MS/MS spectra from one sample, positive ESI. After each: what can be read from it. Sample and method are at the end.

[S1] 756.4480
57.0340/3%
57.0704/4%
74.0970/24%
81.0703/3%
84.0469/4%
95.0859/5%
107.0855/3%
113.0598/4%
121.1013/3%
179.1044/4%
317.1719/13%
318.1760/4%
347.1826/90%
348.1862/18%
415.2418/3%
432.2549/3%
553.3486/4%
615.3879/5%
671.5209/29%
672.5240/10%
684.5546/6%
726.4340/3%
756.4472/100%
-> Low-mass fragments fit 95.0859 C7H11+, 74.0970 C4H12N+. No formula scored well. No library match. Observed at 590 s.

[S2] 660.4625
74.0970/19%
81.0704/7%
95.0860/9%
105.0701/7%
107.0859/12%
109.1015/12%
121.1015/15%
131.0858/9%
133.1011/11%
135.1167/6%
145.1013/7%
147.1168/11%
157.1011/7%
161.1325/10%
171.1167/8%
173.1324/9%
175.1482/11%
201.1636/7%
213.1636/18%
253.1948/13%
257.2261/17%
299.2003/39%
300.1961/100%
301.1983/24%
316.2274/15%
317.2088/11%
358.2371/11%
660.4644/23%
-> Low-mass fragments fit 173.1324 C13H17+, 171.1167 C13H15+, 161.1325 C12H17+, 157.1011 C12H13+, 147.1168 C11H15+, 145.1013 C11H13+, 135.1167 C10H15+, 131.0858 C10H11+, 109.1015 C8H13+, 107.0859 C8H11+, 105.0701 C8H9+, 95.0860 C7H11+, 81.0704 C6H9+. No formula scored well. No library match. Observed at 586 s.

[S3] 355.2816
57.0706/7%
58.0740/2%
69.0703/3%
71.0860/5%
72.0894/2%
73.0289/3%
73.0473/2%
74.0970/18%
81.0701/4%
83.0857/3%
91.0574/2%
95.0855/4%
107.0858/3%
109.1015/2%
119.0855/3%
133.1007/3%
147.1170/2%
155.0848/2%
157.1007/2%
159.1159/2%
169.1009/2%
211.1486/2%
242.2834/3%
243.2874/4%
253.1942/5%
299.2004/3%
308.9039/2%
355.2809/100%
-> Ion formula probably C19H40NaO4+. This ion alone may not settle the call. Observed at 591 s.

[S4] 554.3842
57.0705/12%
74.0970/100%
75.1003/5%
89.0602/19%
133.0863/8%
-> Tentative formulas, best first: C34H52NO5+ (75% of fragment height). Under C34H52NO5+: assigned ions: 74.0970 C4H12N+, 57.0705 C4H9+. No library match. Observed at 587 s.

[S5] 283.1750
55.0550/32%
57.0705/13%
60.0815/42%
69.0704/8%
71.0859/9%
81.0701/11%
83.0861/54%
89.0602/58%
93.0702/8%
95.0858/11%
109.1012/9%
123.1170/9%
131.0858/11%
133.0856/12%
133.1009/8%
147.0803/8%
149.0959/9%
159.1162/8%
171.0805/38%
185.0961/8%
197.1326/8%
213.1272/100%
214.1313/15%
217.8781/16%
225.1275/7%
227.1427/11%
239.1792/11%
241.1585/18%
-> Ion formula probably C12H27O7+. This scan alone may not settle the call. Much of the strong signal is not assigned to this ion. Observed at 592 s.

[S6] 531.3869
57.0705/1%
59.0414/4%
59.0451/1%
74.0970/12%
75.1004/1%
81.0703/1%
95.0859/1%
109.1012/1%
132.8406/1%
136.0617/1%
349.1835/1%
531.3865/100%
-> Ion formula probably C32H52NO5+. What was isolated is the M+1 isotope of that ion. Observed at 589 s.

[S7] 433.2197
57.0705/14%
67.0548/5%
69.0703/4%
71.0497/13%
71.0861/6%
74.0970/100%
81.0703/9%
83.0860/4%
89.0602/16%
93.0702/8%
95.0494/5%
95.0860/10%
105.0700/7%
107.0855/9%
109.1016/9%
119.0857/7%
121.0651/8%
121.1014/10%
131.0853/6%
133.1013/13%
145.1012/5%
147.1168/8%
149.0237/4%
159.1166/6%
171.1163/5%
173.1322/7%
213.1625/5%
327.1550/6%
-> Ion formula probably C22H34NaO7+. This ion alone may not settle the call. Much of the strong signal is not assigned to this ion. Observed at 585 s.

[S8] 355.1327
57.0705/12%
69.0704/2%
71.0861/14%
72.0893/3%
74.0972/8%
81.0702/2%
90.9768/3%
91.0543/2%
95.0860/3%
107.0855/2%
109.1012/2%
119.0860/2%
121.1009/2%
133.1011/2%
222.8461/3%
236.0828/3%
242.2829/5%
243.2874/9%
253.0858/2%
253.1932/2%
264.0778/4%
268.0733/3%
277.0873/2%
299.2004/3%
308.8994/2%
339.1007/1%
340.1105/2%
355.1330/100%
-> Mass differences fit C6H6 to 277.0873. Low-mass fragments fit 119.0860 C9H11+, 109.1012 C8H13+, 107.0855 C8H11+, 95.0860 C7H11+, 91.0543 C7H7+, 81.0702 C6H9+, 71.0861 C5H11+, 69.0704 C5H9+. No formula scored well. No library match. Observed at 588 s.

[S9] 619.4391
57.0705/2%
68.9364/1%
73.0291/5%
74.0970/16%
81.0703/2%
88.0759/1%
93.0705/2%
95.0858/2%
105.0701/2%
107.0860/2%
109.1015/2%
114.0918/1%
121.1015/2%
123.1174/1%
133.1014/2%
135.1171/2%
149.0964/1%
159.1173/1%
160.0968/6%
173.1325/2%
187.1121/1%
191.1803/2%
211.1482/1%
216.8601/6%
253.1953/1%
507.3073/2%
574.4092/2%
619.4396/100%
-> Ion formula probably C31H64NaO10+. This ion alone may not settle the call. Observed at 586 s.

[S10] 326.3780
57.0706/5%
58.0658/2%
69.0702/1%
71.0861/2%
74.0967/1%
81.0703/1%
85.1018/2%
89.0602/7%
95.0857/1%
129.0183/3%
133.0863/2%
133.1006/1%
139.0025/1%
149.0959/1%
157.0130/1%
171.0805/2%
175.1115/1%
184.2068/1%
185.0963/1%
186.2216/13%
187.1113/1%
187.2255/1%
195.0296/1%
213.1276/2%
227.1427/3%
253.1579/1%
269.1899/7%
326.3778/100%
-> Ion formula probably C22H48N+. Observed at 588 s.

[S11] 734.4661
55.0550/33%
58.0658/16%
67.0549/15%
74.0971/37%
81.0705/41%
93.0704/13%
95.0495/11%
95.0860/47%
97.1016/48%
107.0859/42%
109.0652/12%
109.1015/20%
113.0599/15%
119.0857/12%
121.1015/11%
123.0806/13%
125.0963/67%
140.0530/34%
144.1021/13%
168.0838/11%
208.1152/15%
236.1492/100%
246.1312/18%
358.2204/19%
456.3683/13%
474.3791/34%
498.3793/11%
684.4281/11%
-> Low-mass fragments fit 144.1021 C7H14NO2+, 125.0963 C8H13O+, 123.0806 C8H11O+, 119.0857 C9H11+, 113.0599 C6H9O2+, 109.1015 C8H13+, 109.0652 C7H9O+, 107.0859 C8H11+, 97.1016 C7H13+, 95.0860 C7H11+, 95.0495 C6H7O+, 93.0704 C7H9+, 81.0705 C6H9+. No formula scored well. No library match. Observed at 590 s.

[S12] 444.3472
57.0705/16% C4H9+
60.0451/8% C2H6NO+
69.0704/7% C5H9+
74.0970/100% C4H12N+
81.0702/9% C6H9+
93.0700/11% C7H9+
95.0856/11% C7H11+
105.0703/6% C8H9+
107.0856/8% C8H11+
109.1012/10% C8H13+
119.0859/7% C9H11+
121.1013/25%
131.0858/11% C10H11+
133.1011/30%
135.1166/9% C10H15+
155.0855/9% C12H11+
171.1168/10% C13H15+
173.1327/7% C13H17+
175.1475/7% C13H19+
189.1629/6%
197.1328/10% C15H17+
211.1481/12% C16H19+
220.0394/10%
329.2108/27% C21H29O3+
330.2127/7%
371.2564/6%
387.2997/8%
428.3286/7%
-> Ion formula C28H46NO3+; adduct and structure open. This scan alone may not settle the call. Observed at 585 s.

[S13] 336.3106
57.0705/52% C4H9+
69.0705/37% C5H9+
71.0861/42% C5H11+
74.0969/14%
81.0703/39% C6H9+
83.0858/19% C6H11+
85.0652/12% C5H9O+
85.1014/23% C6H13+
89.0602/100%
95.0860/56% C7H11+
96.0890/24%
97.1011/16% C7H13+
105.0698/10% C8H9+
107.0857/17% C8H11+
109.1011/21% C8H13+
119.0858/11% C9H11+
121.1010/16%
123.1165/16% C9H15+
133.0857/17%
135.1164/13% C10H15+
147.1168/10% C11H15+
151.0962/40% C6H15O4+
151.1102/10%
186.0834/11%
191.1784/14%
217.9499/12%
217.9759/26%
303.3274/10%
-> Ion C18H42NO4+, likely [M+NH4]+ of C18H38O4; structure open. This scan alone may not settle the call. Observed at 585 s.

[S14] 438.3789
57.0706/4%
74.0970/5%
89.0602/100%
90.0635/4%
133.0860/48%
134.0892/3%
151.0966/4%
177.1121/7%
239.1487/20% C10H23O6+
-> Ion C23H52NO6+, likely [M+NH4]+ of C23H48O6; structure open. Likely class: Organooxygen compounds. Observed at 591 s.
Structure candidates for C23H48O6 [M+NH4]+, most likely first: 2-[2-[2-[2-(2-tridecoxyethoxy)ethoxy]ethoxy]ethoxy]ethanol, CCCCCCCCCCCCCOCCOCCOCCOCCOCCO, p=20%; CCCCCCCCCCCC(C)OCCOCCOCCOCCOCCO (in silico), p=11%; something else, p=69%

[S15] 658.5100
74.0970/10%
87.0445/8% C4H7O2+
89.0601/100% C4H9O2+
107.0857/6% C8H11+
109.1015/8% C8H13+
121.1013/8%
131.0854/9% C10H11+
133.0859/49%
133.1009/6%
145.1009/6% C11H13+
147.1167/6% C11H15+
161.1322/6% C12H17+
171.1168/7% C13H15+
173.1324/46% C13H17+
174.1357/7%
175.1484/6% C13H19+
177.1120/12% C8H17O4+
211.1478/6% C16H19+
213.1637/11% C16H21+
253.1947/13% C19H25+
257.2258/9% C19H29+
270.1851/6% C18H24NO+
299.2002/31% C20H27O2+
300.1959/56% C19H26NO2+
301.1968/7%
316.2273/9% C20H30NO2+
317.2100/7%
358.2373/10% C22H32NO3+
-> Ion formula probably C33H72NO11+. Observed at 585 s.

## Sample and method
Source given for the study: environmental samples
MS platform: Q Exactive HF
Preparation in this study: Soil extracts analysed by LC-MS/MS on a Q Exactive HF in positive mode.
Material: forest soil
Setting: forest
Method: positive mode LC-MS/MS, Q Exactive HF
Study: Tuebingen Forest Soil Meta-Metabolome
